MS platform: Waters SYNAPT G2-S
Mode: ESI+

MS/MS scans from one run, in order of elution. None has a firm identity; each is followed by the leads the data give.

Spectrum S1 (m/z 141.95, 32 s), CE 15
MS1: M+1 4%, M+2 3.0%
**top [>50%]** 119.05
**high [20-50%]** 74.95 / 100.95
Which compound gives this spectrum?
Likely inorganic or metal-containing ion. A better scan would help confirm this.

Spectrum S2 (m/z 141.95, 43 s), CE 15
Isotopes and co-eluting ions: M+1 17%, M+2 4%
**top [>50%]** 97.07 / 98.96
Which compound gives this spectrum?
Likely inorganic or metal-containing ion. A better scan would help confirm this.

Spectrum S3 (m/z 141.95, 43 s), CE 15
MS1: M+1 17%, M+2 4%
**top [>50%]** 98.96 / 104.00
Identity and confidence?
Likely inorganic or metal-containing ion. A better scan would help confirm this.

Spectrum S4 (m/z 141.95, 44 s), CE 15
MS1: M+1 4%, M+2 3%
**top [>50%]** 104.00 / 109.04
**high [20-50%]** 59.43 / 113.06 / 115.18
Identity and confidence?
Likely inorganic or metal-containing ion. A better scan would help confirm this.

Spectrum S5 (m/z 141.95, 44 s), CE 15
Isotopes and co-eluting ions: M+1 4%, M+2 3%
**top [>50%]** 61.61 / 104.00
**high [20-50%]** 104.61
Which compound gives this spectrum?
Likely inorganic or metal-containing ion. A better scan would help confirm this.

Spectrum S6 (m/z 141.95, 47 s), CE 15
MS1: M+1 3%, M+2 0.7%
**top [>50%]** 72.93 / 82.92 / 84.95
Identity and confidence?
Likely inorganic or metal-containing ion. A better scan would help confirm this.

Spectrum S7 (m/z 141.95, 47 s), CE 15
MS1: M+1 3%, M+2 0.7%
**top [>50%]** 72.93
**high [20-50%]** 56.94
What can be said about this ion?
Likely inorganic or metal-containing ion. A better scan would help confirm this.

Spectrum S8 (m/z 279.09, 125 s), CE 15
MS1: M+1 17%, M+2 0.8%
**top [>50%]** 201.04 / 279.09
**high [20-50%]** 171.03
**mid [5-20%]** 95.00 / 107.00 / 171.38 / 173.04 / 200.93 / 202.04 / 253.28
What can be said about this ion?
The ion is C18H16OP+. A better scan would help confirm this.

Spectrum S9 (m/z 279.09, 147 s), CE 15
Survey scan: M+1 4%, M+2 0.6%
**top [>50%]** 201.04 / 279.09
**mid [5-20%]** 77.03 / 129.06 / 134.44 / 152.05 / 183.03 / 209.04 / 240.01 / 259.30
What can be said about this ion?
The ion is C18H16OP+. A better scan would help confirm this.

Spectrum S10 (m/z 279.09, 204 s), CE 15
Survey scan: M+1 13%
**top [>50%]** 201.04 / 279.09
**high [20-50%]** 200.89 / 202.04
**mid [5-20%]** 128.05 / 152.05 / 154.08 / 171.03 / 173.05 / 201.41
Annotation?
The ion is C18H16OP+. A better scan would help confirm this.

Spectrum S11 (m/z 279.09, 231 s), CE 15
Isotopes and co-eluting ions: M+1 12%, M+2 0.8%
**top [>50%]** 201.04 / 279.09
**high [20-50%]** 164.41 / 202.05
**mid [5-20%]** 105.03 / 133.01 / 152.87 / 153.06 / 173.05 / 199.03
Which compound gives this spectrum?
The ion is C18H16OP+. A better scan would help confirm this.

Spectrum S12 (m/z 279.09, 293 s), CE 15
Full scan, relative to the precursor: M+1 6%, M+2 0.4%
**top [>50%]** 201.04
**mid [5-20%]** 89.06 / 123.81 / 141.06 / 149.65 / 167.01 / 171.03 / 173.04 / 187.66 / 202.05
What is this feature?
The ion is C18H16OP+. A better scan would help confirm this.

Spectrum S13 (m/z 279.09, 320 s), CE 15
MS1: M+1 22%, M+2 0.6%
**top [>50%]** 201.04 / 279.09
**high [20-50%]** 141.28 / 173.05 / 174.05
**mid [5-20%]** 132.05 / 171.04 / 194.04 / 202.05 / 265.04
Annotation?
The ion is C18H16OP+. A better scan would help confirm this.

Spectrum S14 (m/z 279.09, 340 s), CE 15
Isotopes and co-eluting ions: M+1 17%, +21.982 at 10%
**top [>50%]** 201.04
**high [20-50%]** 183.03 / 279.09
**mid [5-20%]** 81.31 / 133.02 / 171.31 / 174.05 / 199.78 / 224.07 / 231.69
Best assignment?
The ion is C18H16OP+. A better scan would help confirm this.

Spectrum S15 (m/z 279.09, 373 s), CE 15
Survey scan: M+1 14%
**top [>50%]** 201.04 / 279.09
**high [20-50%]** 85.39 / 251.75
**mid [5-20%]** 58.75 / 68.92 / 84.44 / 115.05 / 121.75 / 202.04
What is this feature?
The ion is C18H16OP+. A better scan would help confirm this.
